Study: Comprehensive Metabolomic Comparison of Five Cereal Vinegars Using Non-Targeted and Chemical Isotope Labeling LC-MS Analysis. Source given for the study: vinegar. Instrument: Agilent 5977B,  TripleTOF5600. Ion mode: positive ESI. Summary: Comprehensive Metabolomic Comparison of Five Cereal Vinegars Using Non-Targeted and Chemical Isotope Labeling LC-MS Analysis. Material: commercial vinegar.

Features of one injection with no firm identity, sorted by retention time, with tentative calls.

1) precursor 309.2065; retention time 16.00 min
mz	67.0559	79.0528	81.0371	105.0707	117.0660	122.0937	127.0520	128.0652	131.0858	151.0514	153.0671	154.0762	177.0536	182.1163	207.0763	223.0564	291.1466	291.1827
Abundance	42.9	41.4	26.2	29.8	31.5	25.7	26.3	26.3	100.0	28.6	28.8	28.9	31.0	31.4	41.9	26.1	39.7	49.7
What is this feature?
Fragments with one fitting formula: 131.0858 C10H11+, 117.0660 C4H9N2O2+, 105.0707 C8H9+. Formula: undetermined. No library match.

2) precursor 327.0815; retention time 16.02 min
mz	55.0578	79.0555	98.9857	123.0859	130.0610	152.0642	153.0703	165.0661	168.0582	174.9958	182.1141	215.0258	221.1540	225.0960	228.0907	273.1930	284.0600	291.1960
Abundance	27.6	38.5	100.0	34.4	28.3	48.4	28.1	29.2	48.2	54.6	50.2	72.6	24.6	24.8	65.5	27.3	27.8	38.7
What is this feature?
Fragments with one fitting formula: 79.0555 C6H7+. Formula: undetermined. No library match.

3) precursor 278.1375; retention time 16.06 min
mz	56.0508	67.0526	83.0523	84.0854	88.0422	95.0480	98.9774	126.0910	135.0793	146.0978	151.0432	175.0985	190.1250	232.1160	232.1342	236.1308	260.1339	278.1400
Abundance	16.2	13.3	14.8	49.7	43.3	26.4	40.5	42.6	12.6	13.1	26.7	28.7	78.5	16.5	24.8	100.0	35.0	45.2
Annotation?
Best ion formula, uncertain: C15H20NO4+. This scan alone may not settle the call. Some main peaks are unassigned, so the spectrum may be mixed.

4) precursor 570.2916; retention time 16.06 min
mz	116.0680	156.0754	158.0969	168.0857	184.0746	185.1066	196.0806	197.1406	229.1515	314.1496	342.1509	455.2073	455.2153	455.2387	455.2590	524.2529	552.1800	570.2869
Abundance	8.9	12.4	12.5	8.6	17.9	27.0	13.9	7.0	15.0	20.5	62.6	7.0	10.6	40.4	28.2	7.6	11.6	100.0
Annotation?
Neutral losses: C2H6O to 524.2529. Fragments with one fitting formula: 158.0969 C11H12N+. Formula: undetermined. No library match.

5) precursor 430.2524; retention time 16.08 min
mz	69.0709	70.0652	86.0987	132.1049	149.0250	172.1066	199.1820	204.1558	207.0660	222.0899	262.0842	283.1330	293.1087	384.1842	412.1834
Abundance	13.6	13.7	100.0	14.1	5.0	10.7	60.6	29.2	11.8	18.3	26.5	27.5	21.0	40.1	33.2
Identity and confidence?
Fragments with one fitting formula: 70.0652 C4H8N+, 69.0709 C5H9+. Formula: undetermined. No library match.

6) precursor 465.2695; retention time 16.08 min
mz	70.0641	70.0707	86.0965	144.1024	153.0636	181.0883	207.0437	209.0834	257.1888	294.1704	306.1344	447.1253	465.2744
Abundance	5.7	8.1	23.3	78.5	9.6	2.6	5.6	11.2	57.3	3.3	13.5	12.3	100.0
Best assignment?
Fragments with one fitting formula: 86.0965 C5H12N+, 70.0641 C4H8N+. Possible markers: 86.0965 (leucine or isoleucine immonium). Formula: undetermined. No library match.

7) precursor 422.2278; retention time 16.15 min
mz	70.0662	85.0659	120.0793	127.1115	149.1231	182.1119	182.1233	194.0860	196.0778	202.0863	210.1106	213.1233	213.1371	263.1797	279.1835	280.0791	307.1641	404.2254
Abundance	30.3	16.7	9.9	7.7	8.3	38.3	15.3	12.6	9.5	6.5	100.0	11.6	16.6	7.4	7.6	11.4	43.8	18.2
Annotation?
Fragments with one fitting formula: 85.0659 C5H9O+, 70.0662 C4H8N+. Possible markers: 70.0662 (proline immonium). Formula: undetermined. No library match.

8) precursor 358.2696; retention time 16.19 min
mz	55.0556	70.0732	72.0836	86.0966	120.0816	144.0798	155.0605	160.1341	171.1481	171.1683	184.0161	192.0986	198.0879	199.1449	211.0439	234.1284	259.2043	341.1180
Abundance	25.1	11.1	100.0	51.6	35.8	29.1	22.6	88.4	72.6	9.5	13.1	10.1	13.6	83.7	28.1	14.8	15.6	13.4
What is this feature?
Likely formula C18H35N3O4 ([M+H]+, ion C18H36N3O4+). Likely class: Polypeptides. This scan alone may not settle the call.
Annotated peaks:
  m/z 86.0966 C5H12N+
  m/z 120.0816 C8H10N+
  m/z 155.0605 C10H7N2+
  m/z 160.1341 C8H18NO2+
  m/z 192.0986 C6H14N3O4+
  m/z 198.0879 C10H14O4+•
  m/z 199.1449 C10H19N2O2+
  m/z 259.2043 C16H25N3+•
Possible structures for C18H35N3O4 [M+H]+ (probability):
  8% CCOC(=O)C(CC(C)C)NC(=O)C(NC(=O)C(N)C(C)C)C(C)C (in silico)
  4% CCOC(=O)C(NC(=O)C(NC(=O)C(N)C(C)C)C(C)C)C(C)CC (in silico)
  88% something else

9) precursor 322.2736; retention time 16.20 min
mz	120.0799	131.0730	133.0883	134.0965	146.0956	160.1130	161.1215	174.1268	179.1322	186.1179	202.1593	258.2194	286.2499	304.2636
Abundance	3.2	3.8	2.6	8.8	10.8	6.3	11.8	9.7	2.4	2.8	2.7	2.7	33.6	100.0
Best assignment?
Neutral losses: H2O to 304.2636. Fragments with one fitting formula: 134.0965 C9H12N+. Formula: undetermined. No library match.

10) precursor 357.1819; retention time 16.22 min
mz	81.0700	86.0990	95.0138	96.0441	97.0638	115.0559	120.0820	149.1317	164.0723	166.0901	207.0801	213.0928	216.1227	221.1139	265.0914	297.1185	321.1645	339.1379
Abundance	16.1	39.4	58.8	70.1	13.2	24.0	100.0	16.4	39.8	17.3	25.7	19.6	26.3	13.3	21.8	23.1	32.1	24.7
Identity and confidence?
Fragments with one fitting formula: 120.0820 C8H10N+, 95.0138 C5H3O2+, 81.0700 C6H9+. Possible markers: 120.0820 (phenylalanine immonium). Formula: undetermined. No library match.

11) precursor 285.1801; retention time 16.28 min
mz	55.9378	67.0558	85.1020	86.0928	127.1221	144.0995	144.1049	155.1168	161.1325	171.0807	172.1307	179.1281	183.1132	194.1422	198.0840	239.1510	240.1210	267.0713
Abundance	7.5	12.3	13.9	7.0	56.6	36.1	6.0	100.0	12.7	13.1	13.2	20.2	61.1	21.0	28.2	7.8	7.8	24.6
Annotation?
Fragments with one fitting formula: 85.1020 C6H13+. Formula: undetermined. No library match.

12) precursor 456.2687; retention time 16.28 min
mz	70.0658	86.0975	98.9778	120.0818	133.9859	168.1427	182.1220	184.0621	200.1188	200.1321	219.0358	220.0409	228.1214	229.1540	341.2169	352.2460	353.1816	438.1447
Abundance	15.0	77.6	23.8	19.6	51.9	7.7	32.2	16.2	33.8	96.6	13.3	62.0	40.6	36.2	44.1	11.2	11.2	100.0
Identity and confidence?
Fragments with one fitting formula: 120.0818 C8H10N+, 86.0975 C5H12N+, 70.0658 C4H8N+. Possible markers: 120.0818 (phenylalanine immonium), 86.0975 (leucine or isoleucine immonium). Formula: undetermined. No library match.

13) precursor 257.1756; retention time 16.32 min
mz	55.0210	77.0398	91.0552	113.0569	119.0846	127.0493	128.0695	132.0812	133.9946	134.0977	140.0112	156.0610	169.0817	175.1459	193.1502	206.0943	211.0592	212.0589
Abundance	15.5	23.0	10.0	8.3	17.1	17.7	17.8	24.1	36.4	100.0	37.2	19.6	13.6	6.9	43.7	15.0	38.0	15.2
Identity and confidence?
Best ion formula, uncertain: C14H25O4+. This scan alone may not settle the call. Some main peaks are unassigned, so the spectrum may be mixed.

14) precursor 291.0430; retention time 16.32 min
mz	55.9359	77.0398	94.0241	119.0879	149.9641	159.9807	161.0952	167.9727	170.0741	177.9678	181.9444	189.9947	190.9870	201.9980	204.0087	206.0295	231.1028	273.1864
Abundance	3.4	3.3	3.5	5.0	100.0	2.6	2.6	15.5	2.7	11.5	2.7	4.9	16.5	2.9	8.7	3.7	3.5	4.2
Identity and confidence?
Reads as inorganic or metal-containing ion.

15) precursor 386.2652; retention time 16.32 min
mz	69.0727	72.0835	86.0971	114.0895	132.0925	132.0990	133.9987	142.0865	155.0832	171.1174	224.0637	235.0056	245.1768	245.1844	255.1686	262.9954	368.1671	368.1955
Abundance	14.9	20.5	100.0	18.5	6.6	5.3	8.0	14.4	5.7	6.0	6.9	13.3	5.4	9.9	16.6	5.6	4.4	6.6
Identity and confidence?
Fragments with one fitting formula: 171.1174 C13H15+, 86.0971 C5H12N+. Possible markers: 86.0971 (leucine or isoleucine immonium). Formula: undetermined. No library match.

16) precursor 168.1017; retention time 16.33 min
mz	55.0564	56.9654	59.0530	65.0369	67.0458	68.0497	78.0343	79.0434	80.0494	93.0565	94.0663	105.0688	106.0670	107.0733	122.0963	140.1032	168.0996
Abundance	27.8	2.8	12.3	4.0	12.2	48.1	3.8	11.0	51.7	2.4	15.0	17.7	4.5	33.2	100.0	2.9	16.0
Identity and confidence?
[M+H]+ of C9H13NO2; best candidate, uncertain: 3-methyl-2-pyrrol-1-ylbutanoic acid, CC(C)C(C(=O)O)n1cccc1.
Annotated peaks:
  m/z 68.0497 C4H6N+
  m/z 80.0494 C5H6N+ loss of C4H8O2
  m/z 94.0663 C6H8N+ loss of C3H6O2
  m/z 107.0733 C7H9N+•
  m/z 122.0963 C8H12N+ loss of CH2O2
Possible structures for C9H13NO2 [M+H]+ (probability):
  56% 3-methyl-2-pyrrol-1-ylbutanoic acid, CC(C)C(C(=O)O)n1cccc1
  44% something else

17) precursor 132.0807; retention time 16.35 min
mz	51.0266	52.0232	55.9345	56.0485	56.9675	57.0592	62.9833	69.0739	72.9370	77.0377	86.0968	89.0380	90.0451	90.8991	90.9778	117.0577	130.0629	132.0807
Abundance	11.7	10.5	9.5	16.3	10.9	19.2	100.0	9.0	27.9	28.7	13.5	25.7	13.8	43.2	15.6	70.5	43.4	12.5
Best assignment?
Ion formula C9H10N+; adduct and structure open. Some main peaks are unassigned, so the spectrum may be mixed.

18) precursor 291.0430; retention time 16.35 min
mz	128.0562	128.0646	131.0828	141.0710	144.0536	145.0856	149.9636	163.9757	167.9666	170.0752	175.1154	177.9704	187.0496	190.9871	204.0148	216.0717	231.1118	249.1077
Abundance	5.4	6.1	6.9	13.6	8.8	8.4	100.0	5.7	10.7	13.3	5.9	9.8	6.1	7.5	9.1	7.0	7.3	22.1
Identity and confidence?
Reads as inorganic or metal-containing ion. This scan alone may not settle the call.

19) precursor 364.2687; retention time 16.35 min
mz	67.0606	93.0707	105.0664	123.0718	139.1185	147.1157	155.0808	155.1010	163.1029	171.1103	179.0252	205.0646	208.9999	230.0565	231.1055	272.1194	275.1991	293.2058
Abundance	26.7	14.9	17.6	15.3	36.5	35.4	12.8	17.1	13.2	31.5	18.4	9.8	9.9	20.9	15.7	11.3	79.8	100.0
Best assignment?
Best ion formula, uncertain: C18H38NO6+. Some main peaks are unassigned, so the spectrum may be mixed.

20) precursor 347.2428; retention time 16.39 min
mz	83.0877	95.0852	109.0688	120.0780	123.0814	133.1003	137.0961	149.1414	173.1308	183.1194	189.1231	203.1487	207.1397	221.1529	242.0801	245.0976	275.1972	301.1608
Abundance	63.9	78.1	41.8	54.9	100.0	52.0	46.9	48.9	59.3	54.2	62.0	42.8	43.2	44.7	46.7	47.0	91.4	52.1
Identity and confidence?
Best ion formula, uncertain: C18H35O6+.

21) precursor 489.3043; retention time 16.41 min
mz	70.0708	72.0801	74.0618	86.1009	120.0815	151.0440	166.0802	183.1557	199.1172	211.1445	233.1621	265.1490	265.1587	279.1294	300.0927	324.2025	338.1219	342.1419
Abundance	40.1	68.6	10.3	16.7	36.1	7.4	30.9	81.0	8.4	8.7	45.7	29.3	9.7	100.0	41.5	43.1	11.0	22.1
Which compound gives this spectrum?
Fragments with one fitting formula: 120.0815 C8H10N+, 72.0801 C4H10N+. Possible markers: 120.0815 (phenylalanine immonium). Formula: undetermined. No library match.

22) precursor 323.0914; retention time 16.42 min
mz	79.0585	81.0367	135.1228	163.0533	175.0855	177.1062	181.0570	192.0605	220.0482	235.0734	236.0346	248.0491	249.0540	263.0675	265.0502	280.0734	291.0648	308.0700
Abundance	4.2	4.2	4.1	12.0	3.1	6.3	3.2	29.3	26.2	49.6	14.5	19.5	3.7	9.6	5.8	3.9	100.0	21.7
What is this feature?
Likely formula C19H14O5 ([M+H]+, ion C19H15O5+).
Annotated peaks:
  m/z 265.0502 C16H9O4+ loss of C3H6O
  m/z 291.0648 C18H11O4+ loss of CH4O
  m/z 308.0700 C18H12O5+•

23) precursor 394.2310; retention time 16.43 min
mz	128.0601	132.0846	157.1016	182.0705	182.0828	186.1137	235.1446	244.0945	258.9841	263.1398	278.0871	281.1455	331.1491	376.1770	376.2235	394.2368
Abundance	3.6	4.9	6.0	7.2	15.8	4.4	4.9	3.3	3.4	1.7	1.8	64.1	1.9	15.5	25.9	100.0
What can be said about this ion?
Neutral losses: H2O to 376.2235. Fragments with one fitting formula: 157.1016 C12H13+. Formula: undetermined. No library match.

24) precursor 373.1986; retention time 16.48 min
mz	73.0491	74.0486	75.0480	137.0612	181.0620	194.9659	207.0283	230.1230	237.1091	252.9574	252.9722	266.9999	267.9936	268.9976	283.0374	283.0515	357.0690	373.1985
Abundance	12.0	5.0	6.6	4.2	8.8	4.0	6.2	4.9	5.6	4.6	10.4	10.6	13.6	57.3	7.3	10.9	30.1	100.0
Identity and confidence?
Ion formula C20H30NaO5+; adduct and structure open. This ion alone may not settle the call.

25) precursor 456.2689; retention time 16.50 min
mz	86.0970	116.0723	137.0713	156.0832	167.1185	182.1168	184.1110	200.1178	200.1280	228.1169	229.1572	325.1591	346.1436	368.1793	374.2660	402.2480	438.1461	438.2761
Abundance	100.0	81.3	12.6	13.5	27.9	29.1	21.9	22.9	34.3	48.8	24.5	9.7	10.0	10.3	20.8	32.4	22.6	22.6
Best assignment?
Fragments with one fitting formula: 86.0970 C5H12N+. Possible markers: 86.0970 (leucine or isoleucine immonium). Formula: undetermined. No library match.
